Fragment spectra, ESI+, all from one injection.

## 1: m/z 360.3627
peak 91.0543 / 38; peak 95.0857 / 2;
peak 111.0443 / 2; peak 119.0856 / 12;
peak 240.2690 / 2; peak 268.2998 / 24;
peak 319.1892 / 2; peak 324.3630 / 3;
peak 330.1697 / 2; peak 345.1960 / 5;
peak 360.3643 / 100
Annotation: Fragments with one fitting formula: 119.0856 C9H11+, 91.0543 C7H7+. Commonly read as 91.0543 (benzyl or tropylium), though other structures fit. No formula scored well. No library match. Retention 10.8 min.

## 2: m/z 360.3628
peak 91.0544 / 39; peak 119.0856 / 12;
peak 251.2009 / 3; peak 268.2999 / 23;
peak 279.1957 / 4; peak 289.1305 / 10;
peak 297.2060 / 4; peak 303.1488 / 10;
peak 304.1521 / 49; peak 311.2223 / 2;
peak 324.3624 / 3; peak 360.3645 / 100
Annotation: Fragments with one fitting formula: 119.0856 C9H11+, 91.0544 C7H7+. Commonly read as 91.0544 (benzyl or tropylium), though other structures fit. No formula scored well. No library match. Retention 10.7 min.

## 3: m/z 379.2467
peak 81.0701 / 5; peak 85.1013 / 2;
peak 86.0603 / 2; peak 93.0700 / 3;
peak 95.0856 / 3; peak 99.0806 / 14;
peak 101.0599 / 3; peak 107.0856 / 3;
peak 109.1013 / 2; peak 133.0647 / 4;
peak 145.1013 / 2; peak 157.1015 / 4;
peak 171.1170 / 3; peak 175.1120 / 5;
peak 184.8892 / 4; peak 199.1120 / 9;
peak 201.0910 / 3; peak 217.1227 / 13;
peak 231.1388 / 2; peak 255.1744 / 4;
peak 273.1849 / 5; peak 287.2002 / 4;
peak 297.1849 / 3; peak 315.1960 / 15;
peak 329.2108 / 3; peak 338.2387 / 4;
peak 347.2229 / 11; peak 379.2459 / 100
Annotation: Fragments with one fitting formula: 157.1015 C12H13+, 99.0806 C6H11O+, 81.0701 C6H9+. No formula scored well. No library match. Retention 10.9 min.

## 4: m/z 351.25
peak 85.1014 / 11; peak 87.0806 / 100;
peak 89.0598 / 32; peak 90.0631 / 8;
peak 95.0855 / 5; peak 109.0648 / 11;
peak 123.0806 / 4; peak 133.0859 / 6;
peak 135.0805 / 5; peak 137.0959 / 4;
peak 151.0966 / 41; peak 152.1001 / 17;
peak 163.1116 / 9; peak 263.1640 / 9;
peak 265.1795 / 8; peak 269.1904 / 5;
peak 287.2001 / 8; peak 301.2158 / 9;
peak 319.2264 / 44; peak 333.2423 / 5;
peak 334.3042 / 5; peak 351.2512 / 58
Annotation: Fragments with one fitting formula: 89.0598 C4H9O2+, 87.0806 C5H11O+, 85.1014 C6H13+. Commonly read as 89.0598 (polyethylene glycol unit), though other structures fit. No formula scored well. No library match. Retention 11.0 min.

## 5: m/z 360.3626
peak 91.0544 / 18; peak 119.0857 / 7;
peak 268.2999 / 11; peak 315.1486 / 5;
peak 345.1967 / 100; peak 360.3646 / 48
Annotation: Fragments with one fitting formula: 119.0857 C9H11+, 91.0544 C7H7+. Commonly read as 91.0544 (benzyl or tropylium), though other structures fit. No formula scored well. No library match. Retention 10.6 min.

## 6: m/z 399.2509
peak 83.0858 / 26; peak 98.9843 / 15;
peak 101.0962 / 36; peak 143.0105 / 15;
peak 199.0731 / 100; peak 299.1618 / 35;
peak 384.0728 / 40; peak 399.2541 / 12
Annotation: Fragments with one fitting formula: 101.0962 C6H13O+, 83.0858 C6H11+. No formula scored well. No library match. Retention 11.1 min.

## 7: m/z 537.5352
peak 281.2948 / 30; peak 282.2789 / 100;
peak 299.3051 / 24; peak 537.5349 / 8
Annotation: No formula scored well. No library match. Retention 11.1 min.

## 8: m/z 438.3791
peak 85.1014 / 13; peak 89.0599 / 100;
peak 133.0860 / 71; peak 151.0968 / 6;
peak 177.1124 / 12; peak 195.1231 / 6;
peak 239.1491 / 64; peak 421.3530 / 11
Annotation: Fragments with one fitting formula: 133.0860 C6H13O3+, 89.0599 C4H9O2+, 85.1014 C6H13+. Commonly read as 133.0860 (polyethylene glycol unit), 89.0599 (polyethylene glycol unit), though other structures fit. No formula scored well. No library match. Retention 11.1 min.

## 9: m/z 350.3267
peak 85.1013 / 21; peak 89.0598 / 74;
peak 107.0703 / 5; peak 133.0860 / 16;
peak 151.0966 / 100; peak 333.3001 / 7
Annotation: Fragments with one fitting formula: 133.0860 C6H13O3+, 89.0598 C4H9O2+, 85.1013 C6H13+. Commonly read as 133.0860 (polyethylene glycol unit), 89.0598 (polyethylene glycol unit), though other structures fit. No formula scored well. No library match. Retention 11.0 min.

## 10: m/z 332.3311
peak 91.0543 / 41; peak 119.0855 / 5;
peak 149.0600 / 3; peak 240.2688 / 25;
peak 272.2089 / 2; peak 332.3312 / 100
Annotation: Fragments with one fitting formula: 119.0855 C9H11+, 91.0543 C7H7+. Commonly read as 91.0543 (benzyl or tropylium), though other structures fit. No formula scored well. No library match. Retention 10.9 min.

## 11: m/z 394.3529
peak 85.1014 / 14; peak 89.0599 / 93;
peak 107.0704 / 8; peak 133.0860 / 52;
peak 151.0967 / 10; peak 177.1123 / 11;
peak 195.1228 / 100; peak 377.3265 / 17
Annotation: Fragments with one fitting formula: 133.0860 C6H13O3+, 89.0599 C4H9O2+, 85.1014 C6H13+. Commonly read as 133.0860 (polyethylene glycol unit), 89.0599 (polyethylene glycol unit), though other structures fit. No formula scored well. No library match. Retention 11.0 min.

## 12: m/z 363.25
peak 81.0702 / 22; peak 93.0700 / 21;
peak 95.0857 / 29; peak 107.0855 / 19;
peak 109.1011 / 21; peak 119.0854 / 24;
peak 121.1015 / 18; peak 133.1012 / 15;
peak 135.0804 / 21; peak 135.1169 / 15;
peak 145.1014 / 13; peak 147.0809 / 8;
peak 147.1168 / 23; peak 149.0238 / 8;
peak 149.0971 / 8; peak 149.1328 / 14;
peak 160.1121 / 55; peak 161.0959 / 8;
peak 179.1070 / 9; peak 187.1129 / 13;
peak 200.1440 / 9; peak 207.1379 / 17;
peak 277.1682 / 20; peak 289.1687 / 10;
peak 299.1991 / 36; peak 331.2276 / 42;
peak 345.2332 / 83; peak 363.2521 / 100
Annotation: Fragments with one fitting formula: 160.1121 C11H14N+, 119.0854 C9H11+, 95.0857 C7H11+. No formula scored well. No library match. Retention 11.1 min.

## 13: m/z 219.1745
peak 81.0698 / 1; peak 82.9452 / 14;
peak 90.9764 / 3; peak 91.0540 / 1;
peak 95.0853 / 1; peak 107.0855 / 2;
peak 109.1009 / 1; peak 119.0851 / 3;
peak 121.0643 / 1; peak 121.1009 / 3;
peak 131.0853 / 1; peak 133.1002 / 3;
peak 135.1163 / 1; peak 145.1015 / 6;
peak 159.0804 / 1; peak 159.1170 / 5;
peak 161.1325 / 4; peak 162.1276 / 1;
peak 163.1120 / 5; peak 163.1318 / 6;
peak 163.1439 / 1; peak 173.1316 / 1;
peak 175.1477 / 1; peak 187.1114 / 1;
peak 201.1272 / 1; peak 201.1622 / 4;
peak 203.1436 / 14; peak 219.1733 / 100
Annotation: Fragments with one fitting formula: 163.1120 C11H15O+, 159.1170 C12H15+, 145.1015 C11H13+. No formula scored well. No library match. Retention 10.6 min.

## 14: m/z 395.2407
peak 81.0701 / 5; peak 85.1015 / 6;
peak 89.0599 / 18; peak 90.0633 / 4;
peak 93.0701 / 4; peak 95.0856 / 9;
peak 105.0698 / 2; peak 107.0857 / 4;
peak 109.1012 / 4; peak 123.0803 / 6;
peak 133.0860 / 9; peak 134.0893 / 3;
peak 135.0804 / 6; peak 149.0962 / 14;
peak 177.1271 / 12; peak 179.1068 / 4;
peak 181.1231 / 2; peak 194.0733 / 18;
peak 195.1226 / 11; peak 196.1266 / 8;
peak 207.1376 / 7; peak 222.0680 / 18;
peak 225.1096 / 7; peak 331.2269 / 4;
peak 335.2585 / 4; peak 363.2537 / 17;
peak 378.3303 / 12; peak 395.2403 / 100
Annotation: Fragments with one fitting formula: 149.0962 C10H13O+, 133.0860 C6H13O3+, 89.0599 C4H9O2+. Commonly read as 133.0860 (polyethylene glycol unit), 89.0599 (polyethylene glycol unit), though other structures fit. No formula scored well. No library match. Retention 10.9 min.

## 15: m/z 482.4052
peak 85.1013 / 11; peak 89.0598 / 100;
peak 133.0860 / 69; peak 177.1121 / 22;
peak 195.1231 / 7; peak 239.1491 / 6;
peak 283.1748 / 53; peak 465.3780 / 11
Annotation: Fragments with one fitting formula: 133.0860 C6H13O3+, 89.0598 C4H9O2+, 85.1013 C6H13+. Commonly read as 133.0860 (polyethylene glycol unit), 89.0598 (polyethylene glycol unit), though other structures fit. No formula scored well. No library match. Retention 11.1 min.

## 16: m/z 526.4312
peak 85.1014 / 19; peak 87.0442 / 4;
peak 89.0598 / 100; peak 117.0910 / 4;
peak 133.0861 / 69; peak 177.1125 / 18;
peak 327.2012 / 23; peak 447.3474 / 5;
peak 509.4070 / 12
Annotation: Fragments with one fitting formula: 133.0861 C6H13O3+, 89.0598 C4H9O2+, 85.1014 C6H13+. Commonly read as 133.0861 (polyethylene glycol unit), 89.0598 (polyethylene glycol unit), though other structures fit. No formula scored well. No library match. Retention 11.0 min.

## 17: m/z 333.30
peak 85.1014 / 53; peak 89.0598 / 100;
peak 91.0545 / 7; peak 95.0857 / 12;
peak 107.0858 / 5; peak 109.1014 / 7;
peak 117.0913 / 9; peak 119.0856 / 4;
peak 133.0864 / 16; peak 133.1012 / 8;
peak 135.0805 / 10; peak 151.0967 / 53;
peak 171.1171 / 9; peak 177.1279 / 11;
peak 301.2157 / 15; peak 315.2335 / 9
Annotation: Fragments with one fitting formula: 151.0967 C6H15O4+, 89.0598 C4H9O2+, 85.1014 C6H13+. Commonly read as 89.0598 (polyethylene glycol unit), though other structures fit. No formula scored well. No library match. Retention 11.1 min.

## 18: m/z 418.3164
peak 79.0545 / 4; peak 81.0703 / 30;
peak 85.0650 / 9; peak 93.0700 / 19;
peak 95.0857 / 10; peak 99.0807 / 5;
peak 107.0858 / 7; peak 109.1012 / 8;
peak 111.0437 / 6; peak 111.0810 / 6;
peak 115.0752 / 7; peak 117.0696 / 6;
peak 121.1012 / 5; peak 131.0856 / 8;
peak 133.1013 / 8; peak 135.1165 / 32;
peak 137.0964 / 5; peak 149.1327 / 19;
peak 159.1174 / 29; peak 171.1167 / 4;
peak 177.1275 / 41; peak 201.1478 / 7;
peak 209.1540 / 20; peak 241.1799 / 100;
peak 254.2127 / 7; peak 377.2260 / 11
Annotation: Fragments with one fitting formula: 159.1174 C12H15+, 135.1165 C10H15+, 81.0703 C6H9+. No formula scored well. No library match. Retention 10.8 min.

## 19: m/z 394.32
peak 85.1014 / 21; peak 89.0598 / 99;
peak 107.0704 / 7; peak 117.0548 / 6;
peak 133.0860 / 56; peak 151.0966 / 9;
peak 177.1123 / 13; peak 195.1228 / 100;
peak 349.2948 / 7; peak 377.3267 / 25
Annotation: Fragments with one fitting formula: 133.0860 C6H13O3+, 89.0598 C4H9O2+, 85.1014 C6H13+. Commonly read as 133.0860 (polyethylene glycol unit), 89.0598 (polyethylene glycol unit), though other structures fit. No formula scored well. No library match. Retention 11.0 min.

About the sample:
Source given for the study: environmental samples
Acquired on: Q Exactive
Run details: setting: coral reef; extract: PPL solid phase extraction; material: coral reef seawater dissolved organic matter
Dataset: Coral Reef DOM - HRAMP
